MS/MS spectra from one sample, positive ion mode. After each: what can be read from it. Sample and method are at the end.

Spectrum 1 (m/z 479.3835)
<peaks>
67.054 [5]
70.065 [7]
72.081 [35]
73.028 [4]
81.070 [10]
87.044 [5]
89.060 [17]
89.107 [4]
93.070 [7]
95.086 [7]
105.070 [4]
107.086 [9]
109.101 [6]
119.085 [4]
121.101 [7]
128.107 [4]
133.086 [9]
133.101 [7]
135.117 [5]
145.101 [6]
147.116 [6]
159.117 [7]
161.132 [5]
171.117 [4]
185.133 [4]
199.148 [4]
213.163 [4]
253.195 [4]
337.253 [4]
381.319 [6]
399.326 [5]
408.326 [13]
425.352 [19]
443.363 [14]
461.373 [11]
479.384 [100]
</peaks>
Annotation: Likely Putrescine-CA, CC(CCC(=O)NCCCCN)C1CCC2C3C(O)CC4CC(O)CCC4(C)C3CC(O)C12C or a close isomer (C28H50N2O4, [M+H]+). Likely class: Steroids and steroid derivatives. Retention 4.4 min.
Peak formulas, by exact mass: 67.054 = C5H7+; 70.065 = C4H8N+; 72.081 = C4H10N+; 73.028 = C3H5O2+; 81.070 = C6H9+; 87.044 = C4H7O2+; 89.107 = C4H13N2+; 93.070 = C7H9+; 95.086 = C7H11+; 105.070 = C8H9+; 107.086 = C8H11+; 109.101 = C8H13+; 119.085 = C9H11+; 121.101 = C9H13+; 128.107 = C7H14NO+; 135.117 = C10H15+; 145.101 = C11H13+; 147.116 = C11H15+; 159.117 = C12H15+; 161.132 = C12H17+; 171.117 = C13H15+; 185.133 = C14H17+; 199.148 = C15H19+; 213.163 = C16H21+; 253.195 = C19H25+; 399.326 = C27H43O2+ loss of CH8N2O2; 408.326 = C28H42NO+ loss of H9NO3; 425.352 = C28H45N2O+ loss of 3 H2O; 443.363 = C28H47N2O2+ loss of 2 H2O; 461.373 = C28H49N2O3+ loss of H2O; 479.384 = precursor

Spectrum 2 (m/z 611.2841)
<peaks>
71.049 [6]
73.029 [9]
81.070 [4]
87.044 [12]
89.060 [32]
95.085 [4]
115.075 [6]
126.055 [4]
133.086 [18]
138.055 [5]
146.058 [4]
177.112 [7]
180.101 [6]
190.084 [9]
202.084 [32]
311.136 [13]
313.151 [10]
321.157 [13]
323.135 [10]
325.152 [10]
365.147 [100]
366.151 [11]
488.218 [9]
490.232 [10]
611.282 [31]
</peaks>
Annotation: C33H40N4NaO6+; most likely C33H40N4O6 as [M+Na]+. No structure assigned. Retention 4.0 min.
Peak formulas, by exact mass: 71.049 = C4H7O+; 73.029 = C3H5O2+; 81.070 = C6H9+; 87.044 = C4H7O2+; 95.085 = C7H11+; 115.075 = C6H11O2+; 126.055 = C6H8NO2+; 138.055 = C7H8NO2+; 146.058 = C7H9NNaO+; 180.101 = C10H14NO2+; 190.084 = C9H13NNaO2+; 202.084 = C10H13NNaO2+; 321.157 = C18H22N2NaO2+; 365.147 = C19H22N2NaO4+; 611.282 = precursor
Candidates for C33H40N4O6 [M+Na]+, with the chance of each: C=CC1=C(C)C(Cc2[nH]c(Cc3[nH]c(CC4NC(=O)C(C)=C4C=C)c(C)c3CCC(=O)O)c(CCC(=O)O)c2C)NC1=O (0.46); C=CC1=C(C)C(Cc2[nH]c(Cc3[nH]c(CC4NC(=O)C(C=C)=C4C)c(C)c3CCC(=O)O)c(CCC(=O)O)c2C)NC1=O (in silico) (0.04); not listed (0.50)

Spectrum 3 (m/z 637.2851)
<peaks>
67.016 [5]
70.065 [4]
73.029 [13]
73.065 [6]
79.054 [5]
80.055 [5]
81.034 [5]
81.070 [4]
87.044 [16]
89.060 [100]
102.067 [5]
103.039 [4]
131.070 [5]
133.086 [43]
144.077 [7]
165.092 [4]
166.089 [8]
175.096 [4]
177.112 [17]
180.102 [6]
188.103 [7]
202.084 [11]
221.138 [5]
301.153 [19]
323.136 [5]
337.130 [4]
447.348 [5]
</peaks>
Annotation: Tentative composition C32H45O13+. This spectrum alone may not be enough to confirm it. Retention 4.1 min.
Peak formulas, by exact mass: 73.029 = C3H5O2+; 73.065 = C4H9O+; 79.054 = C6H7+; 81.034 = C5H5O+; 81.070 = C6H9+; 87.044 = C4H7O2+; 89.060 = C4H9O2+; 103.039 = C4H7O3+; 131.070 = C6H11O3+; 165.092 = C10H13O2+; 175.096 = C8H15O4+; 177.112 = C8H17O4+; 221.138 = C10H21O5+

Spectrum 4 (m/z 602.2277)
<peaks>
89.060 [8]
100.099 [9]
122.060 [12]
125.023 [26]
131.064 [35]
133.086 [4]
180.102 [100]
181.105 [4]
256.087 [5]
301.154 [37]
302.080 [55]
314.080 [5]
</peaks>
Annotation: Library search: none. No formula scored well. Low-mass fragments fit 125.023 C6H5O3+, 122.060 C7H8NO+, 89.060 C4H9O2+. Retention 3.9 min.

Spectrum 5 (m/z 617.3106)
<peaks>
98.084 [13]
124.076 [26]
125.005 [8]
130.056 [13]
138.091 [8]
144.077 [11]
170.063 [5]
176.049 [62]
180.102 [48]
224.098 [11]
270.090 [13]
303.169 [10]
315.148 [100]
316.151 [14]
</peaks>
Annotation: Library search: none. No formula scored well. Low-mass fragments fit 144.077 C5H10N3O2+, 138.091 C8H12NO+, 124.076 C7H10NO+. Retention 4.3 min.

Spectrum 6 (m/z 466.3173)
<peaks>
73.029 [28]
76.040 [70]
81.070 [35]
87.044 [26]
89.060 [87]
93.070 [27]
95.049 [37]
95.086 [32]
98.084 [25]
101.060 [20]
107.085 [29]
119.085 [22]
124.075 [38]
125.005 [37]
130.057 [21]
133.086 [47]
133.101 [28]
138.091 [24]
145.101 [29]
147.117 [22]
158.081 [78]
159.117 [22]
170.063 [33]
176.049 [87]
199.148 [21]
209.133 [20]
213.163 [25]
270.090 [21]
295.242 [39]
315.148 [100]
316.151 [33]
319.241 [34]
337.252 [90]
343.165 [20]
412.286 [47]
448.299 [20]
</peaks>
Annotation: Tentative composition C26H44NO6+. This scan alone may not settle the call. Retention 4.0 min.
Peak formulas, by exact mass: 73.029 = C3H5O2+; 76.040 = C2H6NO2+; 81.070 = C6H9+; 87.044 = C4H7O2+; 93.070 = C7H9+; 95.049 = C6H7O+; 95.086 = C7H11+; 101.060 = C5H9O2+; 107.085 = C8H11+; 119.085 = C9H11+; 124.075 = C7H10NO+; 138.091 = C8H12NO+; 145.101 = C11H13+; 147.117 = C11H15+; 158.081 = C7H12NO3+; 159.117 = C12H15+; 199.148 = C15H19+; 209.133 = C16H17+; 213.163 = C16H21+; 319.241 = C24H31+ loss of C2H13NO6; 337.252 = C24H33O+ loss of C2H11NO5

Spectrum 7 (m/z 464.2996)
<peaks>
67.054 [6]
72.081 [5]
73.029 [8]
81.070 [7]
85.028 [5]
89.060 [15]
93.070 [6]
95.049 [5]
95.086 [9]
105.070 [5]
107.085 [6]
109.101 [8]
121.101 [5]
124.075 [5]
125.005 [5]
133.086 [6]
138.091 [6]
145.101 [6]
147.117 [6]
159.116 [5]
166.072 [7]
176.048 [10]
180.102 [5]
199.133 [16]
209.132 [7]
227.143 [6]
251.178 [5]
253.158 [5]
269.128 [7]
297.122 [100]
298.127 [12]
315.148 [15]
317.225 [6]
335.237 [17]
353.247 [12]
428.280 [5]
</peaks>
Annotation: Tentative composition C26H42NO6+. Retention 4.2 min.

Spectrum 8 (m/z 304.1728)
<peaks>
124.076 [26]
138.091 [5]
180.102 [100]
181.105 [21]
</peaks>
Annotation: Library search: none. Formula candidates: C12H27NNaO6+ (73% of fragment height). Low-mass fragments fit 124.076 C7H10NO+. Retention 3.8 min.

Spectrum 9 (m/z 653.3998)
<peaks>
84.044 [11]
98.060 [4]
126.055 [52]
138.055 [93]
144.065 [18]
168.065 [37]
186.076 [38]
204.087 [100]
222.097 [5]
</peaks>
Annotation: [M+H]+ of C34H56N2O10; a weak lead is CC(=O)NC1C(OC2CCC3(C)C(C2)CC(O)C2C3CCC3(C)C(C(C)CCC(=O)NCC(=O)O)CCC23)OC(CO)C(O)C1O or something close to it. Retention 4.0 min.
Peak formulas, by exact mass: 84.044 = C4H6NO+; 98.060 = C5H8NO+; 126.055 = C6H8NO2+; 138.055 = C7H8NO2+; 144.065 = C6H10NO3+; 168.065 = C8H10NO3+; 186.076 = C8H12NO4+; 204.087 = C8H14NO5+; 222.097 = C8H16NO6+
Candidates for C34H56N2O10 [M+H]+, with the chance of each: CC(=O)NC1C(OC2CC3CC(O)CCC3(C)C3CCC4(C)C(C(C)CCC(=O)NCC(=O)O)CCC4C23)OC(CO)C(O)C1O (0.30); CC(=O)NC1C(OC2CCC3(C)C(C2)CC(O)C2C3CCC3(C)C(C(C)CCC(=O)NCC(=O)O)CCC23)OC(CO)C(O)C1O (0.20); not listed (0.50)

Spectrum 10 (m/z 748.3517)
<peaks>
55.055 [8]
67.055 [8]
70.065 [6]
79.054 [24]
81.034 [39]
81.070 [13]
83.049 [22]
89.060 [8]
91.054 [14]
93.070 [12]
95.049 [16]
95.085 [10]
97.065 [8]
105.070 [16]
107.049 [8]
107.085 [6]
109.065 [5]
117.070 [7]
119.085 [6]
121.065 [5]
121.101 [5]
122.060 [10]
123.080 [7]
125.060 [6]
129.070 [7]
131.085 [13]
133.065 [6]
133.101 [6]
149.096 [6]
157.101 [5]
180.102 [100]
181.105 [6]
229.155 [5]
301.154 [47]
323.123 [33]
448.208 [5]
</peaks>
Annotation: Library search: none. No formula scored well. Low-mass fragments fit 149.096 C10H13O+, 131.085 C10H11+, 129.070 C10H9+, 125.060 C7H9O2+, 123.080 C8H11O+, 122.060 C7H8NO+, 121.101 C9H13+, 121.065 C8H9O+, 119.085 C9H11+, 117.070 C9H9+, 109.065 C7H9O+, 107.085 C8H11+, 107.049 C7H7O+, 105.070 C8H9+, 97.065 C6H9O+, 95.085 C7H11+, 95.049 C6H7O+, 93.070 C7H9+, 91.054 C7H7+, 89.060 C4H9O2+, 83.049 C5H7O+, 81.070 C6H9+, 81.034 C5H5O+, 79.054 C6H7+, 70.065 C4H8N+, 67.055 C5H7+, 55.055 C4H7+. Retention 4.0 min.

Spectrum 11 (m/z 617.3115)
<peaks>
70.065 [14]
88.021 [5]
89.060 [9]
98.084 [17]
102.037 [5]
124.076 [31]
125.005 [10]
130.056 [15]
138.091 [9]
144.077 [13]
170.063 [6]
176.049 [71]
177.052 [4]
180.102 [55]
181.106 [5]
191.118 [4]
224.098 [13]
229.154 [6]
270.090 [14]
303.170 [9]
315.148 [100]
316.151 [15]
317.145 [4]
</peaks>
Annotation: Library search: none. No formula scored well. Low-mass fragments fit 144.077 C5H10N3O2+, 138.091 C8H12NO+, 124.076 C7H10NO+, 89.060 C4H9O2+, 70.065 C4H8N+. Retention 3.7 min.

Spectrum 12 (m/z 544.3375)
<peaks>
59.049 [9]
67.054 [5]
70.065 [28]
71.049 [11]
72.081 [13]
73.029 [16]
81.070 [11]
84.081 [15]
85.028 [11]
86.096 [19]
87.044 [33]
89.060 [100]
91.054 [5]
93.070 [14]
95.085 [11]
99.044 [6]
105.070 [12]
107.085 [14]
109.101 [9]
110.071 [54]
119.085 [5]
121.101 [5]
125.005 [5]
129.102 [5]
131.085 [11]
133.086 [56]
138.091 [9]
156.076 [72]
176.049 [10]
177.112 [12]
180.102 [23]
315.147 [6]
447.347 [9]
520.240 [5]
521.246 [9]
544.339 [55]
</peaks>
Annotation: C30H46N3O6+; most likely C30H45N3O6 as [M+H]+. No structure assigned. This scan alone may not settle the call. Retention 3.9 min.
Peak formulas, by exact mass: 59.049 = C3H7O+; 67.054 = C5H7+; 70.065 = C4H8N+; 71.049 = C4H7O+; 72.081 = C4H10N+; 73.029 = C3H5O2+; 81.070 = C6H9+; 84.081 = C5H10N+; 85.028 = C4H5O2+; 86.096 = C5H12N+; 87.044 = C4H7O2+; 91.054 = C7H7+; 93.070 = C7H9+; 95.085 = C7H11+; 99.044 = C5H7O2+; 105.070 = C8H9+; 107.085 = C8H11+; 109.101 = C8H13+; 110.071 = C5H8N3+; 119.085 = C9H11+; 121.101 = C9H13+; 129.102 = C6H13N2O+; 131.085 = C10H11+; 138.091 = C8H12NO+; 156.076 = C6H10N3O2+; 180.102 = C10H14NO2+; 544.339 = precursor
Candidates for C30H45N3O6 [M+H]+, with the chance of each: CC(CCC(=O)NC(Cc1cnc[nH]1)C(=O)O)C1CCC2C3C(=O)C(O)C4CC(O)CCC4(C)C3CCC12C (in silico) (0.14); CC(CCC(=O)NC(Cc1cnc[nH]1)C(=O)O)C1CCC2C3C(=O)CC4C(O)C(O)CCC4(C)C3CCC12C (in silico) (0.04); not listed (0.82)

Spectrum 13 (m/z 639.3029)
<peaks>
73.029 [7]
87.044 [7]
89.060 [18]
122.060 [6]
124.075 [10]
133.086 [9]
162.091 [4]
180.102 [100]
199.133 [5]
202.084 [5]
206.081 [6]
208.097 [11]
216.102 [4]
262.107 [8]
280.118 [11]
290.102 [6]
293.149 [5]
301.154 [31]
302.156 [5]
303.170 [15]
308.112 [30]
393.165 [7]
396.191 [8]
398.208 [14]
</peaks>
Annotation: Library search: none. No formula scored well. Low-mass fragments fit 122.060 C7H8NO+, 89.060 C4H9O2+, 87.044 C4H7O2+, 73.029 C3H5O2+. Retention 4.3 min.

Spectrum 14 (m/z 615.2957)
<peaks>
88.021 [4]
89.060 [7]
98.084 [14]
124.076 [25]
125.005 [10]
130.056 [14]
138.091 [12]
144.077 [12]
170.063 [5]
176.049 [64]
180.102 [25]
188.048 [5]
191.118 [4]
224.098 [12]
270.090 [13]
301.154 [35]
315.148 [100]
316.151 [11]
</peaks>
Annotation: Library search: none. No formula scored well. Low-mass fragments fit 144.077 C5H10N3O2+, 138.091 C8H12NO+, 124.076 C7H10NO+, 89.060 C4H9O2+. Retention 4.3 min.

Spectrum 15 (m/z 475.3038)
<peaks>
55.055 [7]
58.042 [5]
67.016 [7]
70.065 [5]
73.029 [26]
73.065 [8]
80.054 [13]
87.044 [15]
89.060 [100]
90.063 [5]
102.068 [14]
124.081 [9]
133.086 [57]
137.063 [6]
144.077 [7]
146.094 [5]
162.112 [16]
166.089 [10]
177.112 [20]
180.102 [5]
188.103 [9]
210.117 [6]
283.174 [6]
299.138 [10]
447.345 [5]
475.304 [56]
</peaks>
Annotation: Tentative composition C26H44NaO6+. This ion alone may not settle the call. Retention 4.1 min.
Peak formulas, by exact mass: 55.055 = C4H7+; 67.016 = C2H4NaO+; 73.029 = C3H5O2+; 73.065 = C4H9O+; 87.044 = C4H7O2+; 475.304 = precursor

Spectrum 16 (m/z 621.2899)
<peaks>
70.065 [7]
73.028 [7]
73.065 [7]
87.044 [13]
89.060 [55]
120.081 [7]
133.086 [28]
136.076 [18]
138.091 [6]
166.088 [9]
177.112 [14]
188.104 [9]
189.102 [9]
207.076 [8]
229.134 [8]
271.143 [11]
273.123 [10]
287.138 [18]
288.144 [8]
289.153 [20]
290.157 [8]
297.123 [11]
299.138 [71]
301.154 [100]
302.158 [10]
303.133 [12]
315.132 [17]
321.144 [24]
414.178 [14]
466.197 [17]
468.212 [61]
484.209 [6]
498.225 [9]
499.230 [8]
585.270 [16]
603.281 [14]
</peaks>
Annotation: Tentative composition C33H41N4O8+. Retention 4.3 min.
Peak formulas, by exact mass: 70.065 = C4H8N+; 73.028 = C3H5O2+; 73.065 = C4H9O+; 87.044 = C4H7O2+; 120.081 = C8H10N+; 136.076 = C8H10NO+; 138.091 = C8H12NO+; 189.102 = C11H13N2O+; 207.076 = C10H11N2O3+; 229.134 = C14H17N2O+; 271.143 = C16H19N2O2+; 273.123 = C15H17N2O3+; 287.138 = C16H19N2O3+; 288.144 = C13H22NO6+; 289.153 = C16H21N2O3+; 297.123 = C17H17N2O3+; 299.138 = C17H19N2O3+; 301.154 = C17H21N2O3+; 303.133 = C16H19N2O4+; 315.132 = C17H19N2O4+; 321.144 = C16H21N2O5+; 414.178 = C22H26N2O6+•; 466.197 = C25H28N3O6+ loss of C8H13NO2; 468.212 = C25H30N3O6+ loss of C8H11NO2; 585.270 = C33H37N4O6+ loss of 2 H2O; 603.281 = C33H39N4O7+ loss of H2O

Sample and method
Organism: Homo sapiens
Instrument: Q Exactive
Study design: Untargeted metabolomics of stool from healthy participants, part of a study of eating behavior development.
Clinical group: healthy
Extract: ethanol-water (9:1)
Method: C18 RP-UHPLC, Q Exactive, positive mode
Material: stool
Study: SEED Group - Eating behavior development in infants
